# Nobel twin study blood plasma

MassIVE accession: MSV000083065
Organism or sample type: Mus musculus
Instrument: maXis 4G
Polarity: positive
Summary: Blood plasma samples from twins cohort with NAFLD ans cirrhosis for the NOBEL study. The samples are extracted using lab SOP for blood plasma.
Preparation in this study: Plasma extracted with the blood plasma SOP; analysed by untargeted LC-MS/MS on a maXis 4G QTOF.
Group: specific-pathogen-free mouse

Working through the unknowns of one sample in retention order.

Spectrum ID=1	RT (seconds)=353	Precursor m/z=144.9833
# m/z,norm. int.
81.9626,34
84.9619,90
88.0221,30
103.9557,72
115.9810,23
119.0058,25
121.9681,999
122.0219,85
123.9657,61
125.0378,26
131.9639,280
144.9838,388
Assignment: Probably not a sample metabolite as such: chromium adduct ion, CrC2H7NO3+. This scan alone may not settle the call.

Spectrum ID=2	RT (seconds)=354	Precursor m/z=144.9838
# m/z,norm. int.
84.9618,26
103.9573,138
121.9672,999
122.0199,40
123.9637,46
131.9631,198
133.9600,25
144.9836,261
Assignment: Probably not a sample metabolite as such: chromium adduct ion, CrC2H7NO3+. This scan alone may not settle the call.

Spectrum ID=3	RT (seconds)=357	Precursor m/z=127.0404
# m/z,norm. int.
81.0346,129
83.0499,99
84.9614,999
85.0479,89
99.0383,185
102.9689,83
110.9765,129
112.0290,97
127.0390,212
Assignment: Losses from the precursor: CH2O2 to 81.0346. No formula scored well. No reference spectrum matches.

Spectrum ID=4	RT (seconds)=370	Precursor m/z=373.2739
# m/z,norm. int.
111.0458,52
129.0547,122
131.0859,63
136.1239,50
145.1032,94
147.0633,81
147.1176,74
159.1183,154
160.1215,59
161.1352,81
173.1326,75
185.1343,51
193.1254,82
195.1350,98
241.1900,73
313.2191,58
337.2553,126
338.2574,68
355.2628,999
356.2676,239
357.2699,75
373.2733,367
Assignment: The ion is C24H37O3+.

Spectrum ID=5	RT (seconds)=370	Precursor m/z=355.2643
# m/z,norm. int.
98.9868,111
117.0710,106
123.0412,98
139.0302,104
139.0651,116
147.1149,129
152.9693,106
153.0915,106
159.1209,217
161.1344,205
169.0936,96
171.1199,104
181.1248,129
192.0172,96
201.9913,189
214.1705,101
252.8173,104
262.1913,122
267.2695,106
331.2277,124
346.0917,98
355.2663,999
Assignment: Tentative composition C24H35O2+.

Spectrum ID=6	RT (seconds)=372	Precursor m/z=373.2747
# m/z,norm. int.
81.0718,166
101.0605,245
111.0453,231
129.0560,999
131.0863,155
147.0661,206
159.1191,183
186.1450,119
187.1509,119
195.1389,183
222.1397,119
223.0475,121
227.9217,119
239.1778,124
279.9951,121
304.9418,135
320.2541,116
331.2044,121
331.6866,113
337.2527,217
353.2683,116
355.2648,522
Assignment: Tentative composition C24H37O3+.
Peak assignments: 101.0605 C5H9O2+; 111.0453 C6H7O2+; 129.0560 C6H9O3+; 131.0863 C10H11+; 159.1191 C12H15+; 195.1389 C12H19O2+; 320.2541 C24H32+•; 355.2648 C24H35O2+

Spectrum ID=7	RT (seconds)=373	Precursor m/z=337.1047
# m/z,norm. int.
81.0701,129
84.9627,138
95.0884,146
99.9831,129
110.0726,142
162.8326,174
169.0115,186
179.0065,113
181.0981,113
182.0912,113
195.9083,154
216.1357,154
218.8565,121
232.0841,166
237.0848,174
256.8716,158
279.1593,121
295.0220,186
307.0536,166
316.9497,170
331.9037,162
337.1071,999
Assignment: Tentative composition C18H18NaO5+. Some main peaks are unassigned, so the spectrum may be mixed.

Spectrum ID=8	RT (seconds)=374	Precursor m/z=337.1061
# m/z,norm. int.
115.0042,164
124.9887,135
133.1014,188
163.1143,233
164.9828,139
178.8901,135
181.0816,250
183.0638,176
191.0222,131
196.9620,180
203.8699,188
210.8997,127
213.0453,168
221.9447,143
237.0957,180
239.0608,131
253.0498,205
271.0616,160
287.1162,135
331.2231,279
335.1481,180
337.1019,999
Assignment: No formula scored well. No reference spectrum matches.

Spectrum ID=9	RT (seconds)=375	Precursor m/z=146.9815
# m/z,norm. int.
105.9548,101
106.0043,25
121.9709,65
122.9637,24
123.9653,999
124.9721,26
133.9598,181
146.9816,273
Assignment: Likely inorganic or metal-containing ion.

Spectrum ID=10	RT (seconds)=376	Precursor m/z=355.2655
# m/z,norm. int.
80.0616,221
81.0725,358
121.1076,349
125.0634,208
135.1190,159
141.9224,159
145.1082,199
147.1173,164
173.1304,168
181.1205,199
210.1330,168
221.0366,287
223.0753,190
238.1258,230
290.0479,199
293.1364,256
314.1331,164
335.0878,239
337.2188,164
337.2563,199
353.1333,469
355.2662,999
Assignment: Tentative composition C24H35O2+. This scan alone may not settle the call. Some main peaks are unassigned, so the spectrum may be mixed.

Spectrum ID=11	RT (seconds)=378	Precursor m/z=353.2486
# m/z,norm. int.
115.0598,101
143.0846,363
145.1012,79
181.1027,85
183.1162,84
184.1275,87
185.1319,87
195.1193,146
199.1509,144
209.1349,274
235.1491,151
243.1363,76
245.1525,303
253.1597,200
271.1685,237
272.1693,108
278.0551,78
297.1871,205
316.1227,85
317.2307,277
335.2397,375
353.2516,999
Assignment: Tentative composition C24H33O2+. Possibly formed in the source.

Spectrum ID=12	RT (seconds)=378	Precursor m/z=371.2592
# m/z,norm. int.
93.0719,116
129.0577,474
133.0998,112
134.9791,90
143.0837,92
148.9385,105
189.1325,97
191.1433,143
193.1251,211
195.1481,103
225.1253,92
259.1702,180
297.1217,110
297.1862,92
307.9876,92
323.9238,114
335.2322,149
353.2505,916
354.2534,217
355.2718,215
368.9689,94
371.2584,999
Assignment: The ion is C24H35O3+.

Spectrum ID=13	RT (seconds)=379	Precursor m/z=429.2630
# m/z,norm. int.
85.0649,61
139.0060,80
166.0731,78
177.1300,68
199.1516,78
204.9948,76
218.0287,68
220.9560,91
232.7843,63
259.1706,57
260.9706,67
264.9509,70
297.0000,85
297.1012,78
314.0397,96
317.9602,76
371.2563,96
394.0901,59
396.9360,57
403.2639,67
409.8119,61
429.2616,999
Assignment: Tentative composition C24H38NaO5+. This scan alone may not settle the call.

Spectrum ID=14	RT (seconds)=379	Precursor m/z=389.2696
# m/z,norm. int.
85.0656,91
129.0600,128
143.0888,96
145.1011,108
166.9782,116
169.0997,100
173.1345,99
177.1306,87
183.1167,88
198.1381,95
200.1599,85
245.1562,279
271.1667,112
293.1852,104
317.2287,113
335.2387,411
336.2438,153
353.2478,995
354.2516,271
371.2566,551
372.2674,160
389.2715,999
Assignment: Tentative composition C24H37O4+. This ion alone may not settle the call.

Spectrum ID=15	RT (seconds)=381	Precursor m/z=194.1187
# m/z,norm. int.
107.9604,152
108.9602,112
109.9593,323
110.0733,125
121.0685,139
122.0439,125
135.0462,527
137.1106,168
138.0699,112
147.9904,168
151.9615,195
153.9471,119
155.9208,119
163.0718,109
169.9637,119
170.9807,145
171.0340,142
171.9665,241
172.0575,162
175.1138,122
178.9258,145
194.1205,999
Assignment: Tentative composition C11H16NO2+. This scan alone may not settle the call. Some main peaks are unassigned, so the spectrum may be mixed.

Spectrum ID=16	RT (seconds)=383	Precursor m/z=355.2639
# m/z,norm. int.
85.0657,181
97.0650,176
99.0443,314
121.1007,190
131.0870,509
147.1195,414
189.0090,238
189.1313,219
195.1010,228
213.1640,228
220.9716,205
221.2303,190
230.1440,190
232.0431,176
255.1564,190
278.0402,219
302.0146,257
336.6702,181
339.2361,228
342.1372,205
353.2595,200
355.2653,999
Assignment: Tentative composition C24H35O2+. Some main peaks are unassigned, so the spectrum may be mixed.

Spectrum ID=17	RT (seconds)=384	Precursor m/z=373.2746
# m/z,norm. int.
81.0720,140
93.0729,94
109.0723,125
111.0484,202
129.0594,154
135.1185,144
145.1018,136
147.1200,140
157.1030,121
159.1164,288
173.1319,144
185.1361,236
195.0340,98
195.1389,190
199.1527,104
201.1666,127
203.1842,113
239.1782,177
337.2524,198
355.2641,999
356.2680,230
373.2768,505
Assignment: The ion is C24H37O3+.

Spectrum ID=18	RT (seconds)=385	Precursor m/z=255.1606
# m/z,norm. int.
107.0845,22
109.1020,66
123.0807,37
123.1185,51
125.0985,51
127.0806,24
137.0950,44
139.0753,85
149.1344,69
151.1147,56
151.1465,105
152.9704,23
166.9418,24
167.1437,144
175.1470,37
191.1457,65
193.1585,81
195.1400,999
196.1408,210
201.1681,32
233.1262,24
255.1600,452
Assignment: The ion is C14H23O4+. This scan alone may not settle the call.
Peak assignments: 109.1020 C8H13+; 123.1185 C9H15+; 149.1344 C11H17+; 167.1437 C11H19O+; 191.1457 C13H19O+; 195.1400 C12H19O2+; 255.1600 C14H23O4+ (precursor)

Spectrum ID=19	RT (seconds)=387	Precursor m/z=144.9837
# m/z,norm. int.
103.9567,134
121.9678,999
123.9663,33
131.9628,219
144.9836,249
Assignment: Probably not a sample metabolite as such: chromium adduct ion, CrC2H7NO3+. This scan alone may not settle the call.

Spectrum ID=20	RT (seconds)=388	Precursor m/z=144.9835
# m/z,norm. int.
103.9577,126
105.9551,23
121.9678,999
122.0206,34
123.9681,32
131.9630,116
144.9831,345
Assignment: Likely inorganic or metal-containing ion.

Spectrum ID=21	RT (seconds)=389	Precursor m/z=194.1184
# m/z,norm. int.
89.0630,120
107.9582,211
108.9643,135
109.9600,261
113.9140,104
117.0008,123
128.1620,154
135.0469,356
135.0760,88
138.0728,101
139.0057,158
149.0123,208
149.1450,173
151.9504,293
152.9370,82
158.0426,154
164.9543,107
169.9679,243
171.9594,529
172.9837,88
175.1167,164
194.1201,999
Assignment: Tentative composition C11H16NO2+. This scan alone may not settle the call. Some main peaks are unassigned, so the spectrum may be mixed.

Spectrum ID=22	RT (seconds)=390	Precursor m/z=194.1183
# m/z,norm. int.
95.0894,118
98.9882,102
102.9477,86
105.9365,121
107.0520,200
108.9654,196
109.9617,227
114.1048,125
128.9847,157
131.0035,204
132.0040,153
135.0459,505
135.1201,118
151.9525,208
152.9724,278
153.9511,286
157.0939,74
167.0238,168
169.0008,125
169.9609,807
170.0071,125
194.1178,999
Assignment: Tentative composition C11H16NO2+. Some main peaks are unassigned, so the spectrum may be mixed.
